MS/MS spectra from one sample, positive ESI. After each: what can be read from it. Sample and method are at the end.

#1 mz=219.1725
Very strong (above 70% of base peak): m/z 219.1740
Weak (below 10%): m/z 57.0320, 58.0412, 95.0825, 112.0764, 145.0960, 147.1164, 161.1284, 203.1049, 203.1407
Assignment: The ion is C15H23O+. A better scan would help confirm this. tR 1.8 min.

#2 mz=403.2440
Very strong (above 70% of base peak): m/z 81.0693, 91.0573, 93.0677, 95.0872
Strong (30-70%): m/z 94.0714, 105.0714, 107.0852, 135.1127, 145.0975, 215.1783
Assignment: Best ion formula, uncertain: C24H35O5+. Some main peaks are unassigned, so the spectrum may be mixed. tR 1.8 min.

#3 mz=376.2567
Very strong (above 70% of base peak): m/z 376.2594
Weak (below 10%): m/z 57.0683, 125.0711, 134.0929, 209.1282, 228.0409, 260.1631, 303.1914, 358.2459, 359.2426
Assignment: Best ion formula, uncertain: C21H34N3O3+. tR 2.1 min.
Peak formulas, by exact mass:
m/z 376.2594 precursor
m/z 358.2459 C21H32N3O2+ loss of H2O
m/z 303.1914 C19H27O3+ loss of C2H7N3
m/z 260.1631 C16H22NO2+ loss of C5H12N2O
m/z 209.1282 C11H17N2O2+ loss of C10H17NO
m/z 134.0929 C4H12N3O2+
m/z 125.0711 C6H9N2O+
m/z 57.0683 C4H9+

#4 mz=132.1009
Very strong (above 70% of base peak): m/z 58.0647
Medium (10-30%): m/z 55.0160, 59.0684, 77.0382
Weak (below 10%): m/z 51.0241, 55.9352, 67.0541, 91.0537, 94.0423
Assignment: Ion C6H14NO2+, likely [M+H]+ of C6H13NO2; structure open. A better scan would help confirm this. tR 1.7 min.
Peak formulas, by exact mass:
m/z 67.0541 C5H7+ loss of CH7NO2
m/z 58.0647 C3H8N+ loss of C3H6O2
m/z 55.0160 C3H3O+ loss of C3H11NO
m/z 51.0241 C4H3+ loss of C2H11NO2

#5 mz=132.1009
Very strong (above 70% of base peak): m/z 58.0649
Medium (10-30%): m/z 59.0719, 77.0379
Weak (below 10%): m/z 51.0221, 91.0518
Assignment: Ion C6H14NO2+, likely [M+H]+ of C6H13NO2; structure open. tR 1.9 min.
Chance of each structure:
Alanine betaine, CC(C(=O)[O-])[N+](C)(C)C as [M+H]+, p=29%
(2-methoxy-2-oxoethyl)-trimethylazanium, COC(=O)C[N+](C)(C)C as [M]+, p=7%
Beta-alanine betaine, C[N+](C)(C)CCC(=O)[O-] as [M+H]+, p=4%
(3-hydroxy-2-oxopropyl)-trimethylazanium, C[N+](C)(C)CC(=O)CO as [M]+, p=4%
not listed, p=56%
Peak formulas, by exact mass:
m/z 58.0649 C3H8N+ loss of C3H6O2
m/z 51.0221 C4H3+ loss of C2H11NO2

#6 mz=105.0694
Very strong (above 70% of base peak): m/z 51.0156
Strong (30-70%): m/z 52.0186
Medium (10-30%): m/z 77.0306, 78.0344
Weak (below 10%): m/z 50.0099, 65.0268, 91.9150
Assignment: Best ion formula, uncertain: C8H9+. A better scan would help confirm this. Some main peaks are unassigned, so the spectrum may be mixed. tR 2.0 min.

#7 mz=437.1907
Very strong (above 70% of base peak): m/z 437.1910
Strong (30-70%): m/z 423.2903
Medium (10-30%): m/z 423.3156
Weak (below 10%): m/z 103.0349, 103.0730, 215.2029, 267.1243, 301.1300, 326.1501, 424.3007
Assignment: Best ion formula, uncertain: C24H30NaO6+. Another ion of the same compound would help confirm this. tR 2.2 min.

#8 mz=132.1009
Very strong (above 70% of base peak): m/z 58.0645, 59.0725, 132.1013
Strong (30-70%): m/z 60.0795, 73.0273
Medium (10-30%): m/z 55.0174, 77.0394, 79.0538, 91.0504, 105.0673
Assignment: Ion C6H14NO2+, likely [M+H]+ of C6H13NO2; structure open. tR 1.8 min.
Chance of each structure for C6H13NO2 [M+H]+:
Beta-alanine betaine, C[N+](C)(C)CCC(=O)[O-], p=54%
not listed, p=46%
Peak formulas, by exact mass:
m/z 132.1013 precursor
m/z 79.0538 C6H7+ loss of 2 H2O + NH3
m/z 73.0273 C3H5O2+ loss of C3H9N
m/z 60.0795 C3H10N+ loss of C3H4O2
m/z 58.0645 C3H8N+ loss of C3H6O2
m/z 55.0174 C3H3O+ loss of C3H11NO

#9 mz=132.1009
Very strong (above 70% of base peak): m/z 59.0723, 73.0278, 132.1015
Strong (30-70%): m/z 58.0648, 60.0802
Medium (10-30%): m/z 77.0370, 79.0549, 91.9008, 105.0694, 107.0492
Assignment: The ion is C6H14NO2+. A better scan would help confirm this. tR 1.7 min.
Chance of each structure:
(2-hydroxy-3-oxopropyl)-trimethylazanium, C[N+](C)(C)CC(O)C=O as [M]+, p=17%
Beta-alanine betaine, C[N+](C)(C)CCC(=O)[O-] as [M+H]+, p=13%
not listed, p=70%
Peak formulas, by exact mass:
m/z 132.1015 precursor
m/z 79.0549 C6H7+ loss of 2 H2O + NH3
m/z 73.0278 C3H5O2+ loss of C3H9N
m/z 60.0802 C3H10N+ loss of C3H4O2
m/z 58.0648 C3H8N+ loss of C3H6O2

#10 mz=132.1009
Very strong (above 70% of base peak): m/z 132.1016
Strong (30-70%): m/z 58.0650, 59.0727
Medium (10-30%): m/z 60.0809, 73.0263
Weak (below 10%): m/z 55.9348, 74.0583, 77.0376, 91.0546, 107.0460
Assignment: The ion is C6H14NO2+. A better scan would help confirm this. tR 1.7 min.
Chance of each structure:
(2-hydroxy-3-oxopropyl)-trimethylazanium, C[N+](C)(C)CC(O)C=O as [M]+, p=17%
Beta-alanine betaine, C[N+](C)(C)CCC(=O)[O-] as [M+H]+, p=13%
not listed, p=70%
Peak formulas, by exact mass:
m/z 132.1016 precursor
m/z 74.0583 C3H8NO+ loss of C3H6O
m/z 60.0809 C3H10N+ loss of C3H4O2
m/z 58.0650 C3H8N+ loss of C3H6O2

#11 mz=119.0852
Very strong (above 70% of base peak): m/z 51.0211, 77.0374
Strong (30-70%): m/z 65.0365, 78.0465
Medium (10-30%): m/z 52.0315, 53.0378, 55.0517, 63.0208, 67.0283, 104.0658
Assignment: The ion is C9H11+. A better scan would help confirm this. Some main peaks are unassigned, so the spectrum may be mixed. tR 2.2 min.

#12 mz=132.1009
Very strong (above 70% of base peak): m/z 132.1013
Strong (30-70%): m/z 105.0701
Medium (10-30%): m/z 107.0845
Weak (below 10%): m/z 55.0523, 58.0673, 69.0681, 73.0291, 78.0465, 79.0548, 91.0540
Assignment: The ion is C6H14NO2+. A better scan would help confirm this. tR 2.0 min.

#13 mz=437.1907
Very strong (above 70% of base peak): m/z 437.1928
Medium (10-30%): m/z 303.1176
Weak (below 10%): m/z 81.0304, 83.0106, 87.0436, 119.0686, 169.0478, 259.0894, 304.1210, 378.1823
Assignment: Best ion formula, uncertain: C24H30NaO6+. Another ion of the same compound would help confirm this. tR 2.1 min.
Peak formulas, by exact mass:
m/z 303.1176 C15H20NaO5+ loss of C9H10O
m/z 119.0686 C5H11O3+
m/z 87.0436 C4H7O2+
m/z 83.0106 C2H4NaO2+
m/z 81.0304 C3H6NaO+

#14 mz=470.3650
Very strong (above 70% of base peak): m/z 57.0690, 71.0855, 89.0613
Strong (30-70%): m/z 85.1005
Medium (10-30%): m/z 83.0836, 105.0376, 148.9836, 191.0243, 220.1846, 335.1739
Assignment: [M+NH4]+ of C23H48O8; a weak lead is CCCCCCCCCOCCOCCOCCOCCOCCOCCOCCO or something close to it. tR 2.2 min.
Chance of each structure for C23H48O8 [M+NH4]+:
CCCCCCCCCOCCOCCOCCOCCOCCOCCOCCO, p=41%
CCC(C)CCCCCOCCOCCOCCOCCOCCOCCOCCO (in silico), p=3%
CC(C)CCCCCCOCCOCCOCCOCCOCCOCCOCCO (in silico), p=3%
not listed, p=53%
Peak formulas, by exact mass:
m/z 85.1005 C6H13+
m/z 83.0836 C6H11+
m/z 71.0855 C5H11+
m/z 57.0690 C4H9+

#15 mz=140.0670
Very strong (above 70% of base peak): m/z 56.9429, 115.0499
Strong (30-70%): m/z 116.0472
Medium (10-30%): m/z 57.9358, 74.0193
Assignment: Best ion formula, uncertain: C5H11NNaO2+. A better scan would help confirm this. Some main peaks are unassigned, so the spectrum may be mixed. tR 1.7 min.

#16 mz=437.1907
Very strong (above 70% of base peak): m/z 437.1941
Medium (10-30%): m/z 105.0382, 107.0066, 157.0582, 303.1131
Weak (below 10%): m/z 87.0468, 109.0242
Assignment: Best ion formula, uncertain: C24H30NaO6+. Another ion of the same compound would help confirm this. tR 2.1 min.

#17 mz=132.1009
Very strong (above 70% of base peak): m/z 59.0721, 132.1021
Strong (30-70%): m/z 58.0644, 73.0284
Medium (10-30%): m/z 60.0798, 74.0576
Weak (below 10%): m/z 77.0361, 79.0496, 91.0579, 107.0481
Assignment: The ion is C6H14NO2+. A better scan would help confirm this. tR 1.7 min.
Chance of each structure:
(2-hydroxy-3-oxopropyl)-trimethylazanium, C[N+](C)(C)CC(O)C=O as [M]+, p=17%
Beta-alanine betaine, C[N+](C)(C)CCC(=O)[O-] as [M+H]+, p=13%
not listed, p=70%
Peak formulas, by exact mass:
m/z 132.1021 precursor
m/z 73.0284 C3H5O2+ loss of C3H9N
m/z 60.0798 C3H10N+ loss of C3H4O2
m/z 58.0644 C3H8N+ loss of C3H6O2

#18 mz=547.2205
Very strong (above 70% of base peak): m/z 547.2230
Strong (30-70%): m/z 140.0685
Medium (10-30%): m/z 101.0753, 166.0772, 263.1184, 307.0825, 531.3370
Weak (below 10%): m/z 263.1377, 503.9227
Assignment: Best ion formula, uncertain: C23H38NaO13+. What was isolated is the M+2 isotope of that ion. tR 1.6 min.

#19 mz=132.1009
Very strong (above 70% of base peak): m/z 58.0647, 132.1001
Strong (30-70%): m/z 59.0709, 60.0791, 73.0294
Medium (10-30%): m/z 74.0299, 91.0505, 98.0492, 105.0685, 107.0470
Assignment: Ion C6H14NO2+, likely [M+H]+ of C6H13NO2; structure open. A better scan would help confirm this. tR 1.9 min.
Peak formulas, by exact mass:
m/z 132.1001 precursor
m/z 73.0294 C3H5O2+ loss of C3H9N
m/z 60.0791 C3H10N+ loss of C3H4O2
m/z 58.0647 C3H8N+ loss of C3H6O2

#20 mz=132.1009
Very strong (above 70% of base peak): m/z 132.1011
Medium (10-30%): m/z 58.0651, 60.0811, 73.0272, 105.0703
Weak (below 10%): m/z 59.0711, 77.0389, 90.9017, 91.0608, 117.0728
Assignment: The ion is C6H14NO2+. A better scan would help confirm this. tR 1.7 min.

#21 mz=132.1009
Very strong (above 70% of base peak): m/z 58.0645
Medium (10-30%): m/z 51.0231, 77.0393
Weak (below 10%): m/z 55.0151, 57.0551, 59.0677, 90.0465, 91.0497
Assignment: Ion C6H14NO2+, likely [M+H]+ of C6H13NO2; structure open. A better scan would help confirm this. tR 1.7 min.
Peak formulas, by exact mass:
m/z 58.0645 C3H8N+ loss of C3H6O2
m/z 51.0231 C4H3+ loss of C2H11NO2

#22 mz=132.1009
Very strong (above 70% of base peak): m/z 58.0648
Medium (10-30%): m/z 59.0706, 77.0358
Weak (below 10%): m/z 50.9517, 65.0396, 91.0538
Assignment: The ion is C6H14NO2+. A better scan would help confirm this. tR 1.6 min.
Chance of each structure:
Alanine betaine, CC(C(=O)[O-])[N+](C)(C)C as [M+H]+, p=30%
(2-methoxy-2-oxoethyl)-trimethylazanium, COC(=O)C[N+](C)(C)C as [M]+, p=6%
Beta-alanine betaine, C[N+](C)(C)CCC(=O)[O-] as [M+H]+, p=4%
(3-hydroxy-2-oxopropyl)-trimethylazanium, C[N+](C)(C)CC(=O)CO as [M]+, p=3%
not listed, p=57%
Peak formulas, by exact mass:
m/z 65.0396 C5H5+ loss of CH9NO2
m/z 58.0648 C3H8N+ loss of C3H6O2

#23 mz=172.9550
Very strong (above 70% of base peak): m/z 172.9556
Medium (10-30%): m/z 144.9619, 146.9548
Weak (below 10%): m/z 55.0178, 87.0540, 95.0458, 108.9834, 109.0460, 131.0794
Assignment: Best ion formula, uncertain: C7H3Cl2O+. A better scan would help confirm this. tR 1.9 min.

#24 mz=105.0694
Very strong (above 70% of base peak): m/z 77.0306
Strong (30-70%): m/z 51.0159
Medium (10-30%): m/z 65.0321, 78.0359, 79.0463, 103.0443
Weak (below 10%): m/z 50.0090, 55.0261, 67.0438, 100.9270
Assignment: Best ion formula, uncertain: C8H9+. A better scan would help confirm this. Some main peaks are unassigned, so the spectrum may be mixed. tR 2.0 min.

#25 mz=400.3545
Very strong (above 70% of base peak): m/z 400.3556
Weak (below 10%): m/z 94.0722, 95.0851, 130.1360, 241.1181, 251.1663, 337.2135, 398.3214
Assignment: The ion is C27H46NO+. A better scan would help confirm this. tR 2.0 min.

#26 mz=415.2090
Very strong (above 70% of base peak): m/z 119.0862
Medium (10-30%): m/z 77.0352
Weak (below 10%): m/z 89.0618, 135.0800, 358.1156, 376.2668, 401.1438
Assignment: Best ion formula, uncertain: C22H32NaO6+. tR 2.1 min.
Peak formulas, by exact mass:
m/z 135.0800 C9H11O+
m/z 119.0862 C9H11+

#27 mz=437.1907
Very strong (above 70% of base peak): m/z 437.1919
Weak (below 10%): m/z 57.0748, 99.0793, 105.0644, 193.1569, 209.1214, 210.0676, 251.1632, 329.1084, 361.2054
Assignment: Best ion formula, uncertain: C24H30NaO6+. Another ion of the same compound would help confirm this. tR 2.1 min.

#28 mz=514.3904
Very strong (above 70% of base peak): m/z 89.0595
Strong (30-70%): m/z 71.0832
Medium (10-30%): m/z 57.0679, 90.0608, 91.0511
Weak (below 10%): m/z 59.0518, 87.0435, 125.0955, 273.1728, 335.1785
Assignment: Ion C25H56NO9+, likely [M+NH4]+ of C25H52O9; structure open. A better scan would help confirm this. tR 2.2 min.
Chance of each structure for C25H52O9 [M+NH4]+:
CCCCCCCCCOCCOCCOCCOCCOCCOCCOCCOCCO, p=30%
CCCCCCCCCC(O)COCCOCCOCCOCCOCCOCCOCCO, p=3%
not listed, p=67%
Peak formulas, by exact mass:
m/z 125.0955 C8H13O+
m/z 89.0595 C4H9O2+
m/z 87.0435 C4H7O2+

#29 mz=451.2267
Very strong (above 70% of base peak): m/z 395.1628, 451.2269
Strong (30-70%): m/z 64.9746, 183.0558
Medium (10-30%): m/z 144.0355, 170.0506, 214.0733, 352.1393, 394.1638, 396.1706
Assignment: The ion is C22H36NaO8+. Another ion of the same compound would help confirm this. tR 1.8 min.

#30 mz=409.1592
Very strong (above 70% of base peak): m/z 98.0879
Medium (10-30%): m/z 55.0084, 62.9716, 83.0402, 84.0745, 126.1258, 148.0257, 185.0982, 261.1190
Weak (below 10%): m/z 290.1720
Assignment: Best ion formula, uncertain: C22H26NaO6+. A better scan would help confirm this. Some main peaks are unassigned, so the spectrum may be mixed. tR 2.0 min.

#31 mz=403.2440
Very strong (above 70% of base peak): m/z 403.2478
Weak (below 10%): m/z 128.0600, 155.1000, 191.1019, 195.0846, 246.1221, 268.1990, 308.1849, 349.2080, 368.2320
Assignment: Best ion formula, uncertain: C24H35O5+. A better scan would help confirm this. tR 1.8 min.

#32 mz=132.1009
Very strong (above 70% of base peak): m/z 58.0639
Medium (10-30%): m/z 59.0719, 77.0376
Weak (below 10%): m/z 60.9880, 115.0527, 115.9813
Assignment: The ion is C6H14NO2+. A better scan would help confirm this. tR 1.9 min.
Chance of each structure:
Alanine betaine, CC(C(=O)[O-])[N+](C)(C)C as [M+H]+, p=26%
(2-methoxy-2-oxoethyl)-trimethylazanium, COC(=O)C[N+](C)(C)C as [M]+, p=5%
Beta-alanine betaine, C[N+](C)(C)CCC(=O)[O-] as [M+H]+, p=4%
(3-hydroxy-2-oxopropyl)-trimethylazanium, C[N+](C)(C)CC(=O)CO as [M]+, p=3%
not listed, p=62%
Peak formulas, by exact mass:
m/z 58.0639 C3H8N+ loss of C3H6O2

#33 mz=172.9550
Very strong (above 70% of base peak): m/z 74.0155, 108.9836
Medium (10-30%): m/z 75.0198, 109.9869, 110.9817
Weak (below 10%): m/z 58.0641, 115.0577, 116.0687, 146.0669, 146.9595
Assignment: Best ion formula, uncertain: C7H3Cl2O+. May be an in-source fragment. tR 1.9 min.

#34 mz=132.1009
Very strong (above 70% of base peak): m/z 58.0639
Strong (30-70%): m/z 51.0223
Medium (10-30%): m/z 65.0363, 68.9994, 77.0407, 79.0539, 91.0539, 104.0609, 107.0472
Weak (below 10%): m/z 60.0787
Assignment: Ion C6H14NO2+, likely [M+H]+ of C6H13NO2; structure open. A better scan would help confirm this. tR 1.7 min.
Peak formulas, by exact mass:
m/z 79.0539 C6H7+ loss of 2 H2O + NH3
m/z 58.0639 C3H8N+ loss of C3H6O2
m/z 51.0223 C4H3+ loss of C2H11NO2

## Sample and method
Species: Antarctic bacteria
Mass spectrometer: Agilent QTOF
Title: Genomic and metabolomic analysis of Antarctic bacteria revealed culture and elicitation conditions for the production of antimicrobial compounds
